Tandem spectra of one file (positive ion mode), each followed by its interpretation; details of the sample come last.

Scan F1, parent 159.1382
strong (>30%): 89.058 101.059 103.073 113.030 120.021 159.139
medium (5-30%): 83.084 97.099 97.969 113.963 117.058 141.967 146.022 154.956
Best ion formula, uncertain: C9H19O2+. Some main peaks are unassigned, so the spectrum may be mixed. It comes off at 5.2 min.

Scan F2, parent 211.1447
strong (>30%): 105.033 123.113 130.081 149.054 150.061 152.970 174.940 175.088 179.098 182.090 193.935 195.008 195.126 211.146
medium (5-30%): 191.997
Best ion formula, uncertain: C11H19N2O2+. This spectrum alone may not be enough to confirm it. Some main peaks are unassigned, so the spectrum may be mixed. It comes off at 3.3 min.

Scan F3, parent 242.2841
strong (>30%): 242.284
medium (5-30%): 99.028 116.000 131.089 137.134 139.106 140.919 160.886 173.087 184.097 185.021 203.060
Best ion formula, uncertain: C16H36N+. Some main peaks are unassigned, so the spectrum may be mixed. It comes off at 4.3 min.

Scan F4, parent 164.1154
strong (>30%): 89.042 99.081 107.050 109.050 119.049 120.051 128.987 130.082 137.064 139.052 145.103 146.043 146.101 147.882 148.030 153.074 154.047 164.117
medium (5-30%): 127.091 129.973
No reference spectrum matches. No confident formula. It comes off at 4.0 min.

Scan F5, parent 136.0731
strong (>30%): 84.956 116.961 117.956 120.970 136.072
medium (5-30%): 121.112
Best ion formula, uncertain: C6H11NNaO+. Another ion of the same compound would help confirm this. Some main peaks are unassigned, so the spectrum may be mixed. It comes off at 4.4 min.

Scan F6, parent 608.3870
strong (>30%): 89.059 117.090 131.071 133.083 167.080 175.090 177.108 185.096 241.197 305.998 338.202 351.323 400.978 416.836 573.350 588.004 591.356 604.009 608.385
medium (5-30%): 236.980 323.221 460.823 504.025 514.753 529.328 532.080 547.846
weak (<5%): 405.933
Best ion formula, uncertain: C26H58NO14+. It comes off at 3.0 min.

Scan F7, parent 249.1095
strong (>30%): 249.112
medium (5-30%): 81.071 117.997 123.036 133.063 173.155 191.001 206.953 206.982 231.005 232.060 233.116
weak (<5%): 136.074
Best ion formula, uncertain: C12H18NaO4+. Another ion of the same compound would help confirm this. It comes off at 5.2 min.

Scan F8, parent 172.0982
strong (>30%): 88.041 114.091 [C6H12NO+ (loss of C2H2O2)] 117.023 128.047 137.104 172.094
medium (5-30%): 87.042 [C4H7O2+ (loss of C4H7NO)]
Best ion formula, uncertain: C8H14NO3+. A better scan would help confirm this. Confidence 0.75. It comes off at 4.0 min.

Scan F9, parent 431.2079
strong (>30%): 133.064 [C9H9O+] 297.133 [C15H21O6+]
medium (5-30%): 86.068 103.052 107.085 [C8H11+] 129.062 134.074 135.098 147.066 [C6H11O4+] 148.066 151.073 241.105 [C12H17O5+] 277.105 [C15H17O5+] 279.127 284.134 297.196 298.132 303.788 316.895 347.185 [C20H27O5+ (loss of C4H4O2)] 355.232 380.120 394.916 395.180 406.916 420.791 425.896 429.275
weak (<5%): 88.883 298.932
Best ion formula, uncertain: C24H31O7+. A better scan would help confirm this. Confidence 0.78. It comes off at 5.1 min.

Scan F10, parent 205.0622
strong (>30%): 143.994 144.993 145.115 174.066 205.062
Composition C13H10NaO+; not identified further. Another ion of the same compound would help confirm this. It comes off at 5.2 min.

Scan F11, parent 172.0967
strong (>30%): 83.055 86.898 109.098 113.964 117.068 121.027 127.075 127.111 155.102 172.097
Best ion formula, uncertain: C8H14NO3+. Some main peaks are unassigned, so the spectrum may be mixed. It comes off at 3.5 min.

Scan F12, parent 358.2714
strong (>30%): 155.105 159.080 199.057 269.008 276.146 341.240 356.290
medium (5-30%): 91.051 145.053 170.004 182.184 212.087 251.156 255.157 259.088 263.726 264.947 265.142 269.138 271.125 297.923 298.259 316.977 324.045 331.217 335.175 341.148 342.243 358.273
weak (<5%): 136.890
Composition C18H36N3O4+; not identified further. A better scan would help confirm this. Some main peaks are unassigned, so the spectrum may be mixed. It comes off at 5.1 min.

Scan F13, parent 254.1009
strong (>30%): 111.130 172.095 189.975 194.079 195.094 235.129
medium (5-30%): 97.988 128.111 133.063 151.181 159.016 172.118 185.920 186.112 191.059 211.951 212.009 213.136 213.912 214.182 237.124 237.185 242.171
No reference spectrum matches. No confident formula. Mass differences fit C2H4O2 to 194.079. Small ions: 172.118 C6H14N5O+. It comes off at 5.0 min.

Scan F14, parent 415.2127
strong (>30%): 119.085 [C9H11+]
medium (5-30%): 81.034 [C5H5O+] 85.027 [C4H5O2+] 91.056 105.070 [C8H9+] 111.084 120.088 135.079 [C9H11O+] 284.835 415.210 [C24H31O6+ (precursor)]
weak (<5%): 80.947 102.040 107.083 112.045 129.053 133.060 136.095 138.074 146.048 147.064 158.022 189.055 [C11H9O3+] 202.103 263.125 270.209 278.805 279.011 281.137 282.151 294.102 371.166 373.271
Likely formula C24H30O6 ([M+H]+, ion C24H31O6+). Confidence 0.77. It comes off at 5.3 min.

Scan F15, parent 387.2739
strong (>30%): 205.130 [C10H18N2NaO+]
medium (5-30%): 112.001 147.071 178.120 [C9H17NNaO+] 187.144 [C9H19N2O2+] 195.099 196.128 202.103 206.137 215.225 217.083 230.905 244.195 265.931 273.226 [C13H29N4O2+] 277.091 283.903 285.116 289.003 289.967 290.214 299.162 303.039 317.929 319.977 347.173 350.399 359.240 [C18H32N4NaO2+ (loss of C2H4)] 367.170 385.147 385.389 387.268 [C20H36N4NaO2+ (precursor)]
weak (<5%): 345.889
Composition C20H36N4NaO2+; not identified further. A better scan would help confirm this. Confidence 0.96. It comes off at 3.4 min.

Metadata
Organism or sample type: Homo sapiens
Acquired on: maXis
Method: C18 positive ESI, maXis Q-TOF
Title: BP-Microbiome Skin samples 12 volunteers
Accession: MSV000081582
